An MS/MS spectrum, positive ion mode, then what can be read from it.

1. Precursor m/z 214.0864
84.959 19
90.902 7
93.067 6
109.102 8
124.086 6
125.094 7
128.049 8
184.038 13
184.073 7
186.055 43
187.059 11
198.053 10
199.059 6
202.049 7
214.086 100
Best ion formula, uncertain: C13H12NO2+. Retention 73 s.

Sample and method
MS platform: maXis
Study design: Untargeted LC-MS/MS of human plasma extracted with methanol, a test dataset. Runs include blanks, standard mixes and two plasma samples (A and B) injected at 1x and 10x dilution.
Preparation in this study: Plasma extracted with methanol, resuspended in 50% methanol; RP-HPLC C18 column, LC-MS/MS on maXis.
Run details: run type: standard; method: RP-HPLC C18, LC-MS/MS, maXis; material: standard mix
Project: HE test - plasma - untargeted MS
Tags: human, plasma
Accession: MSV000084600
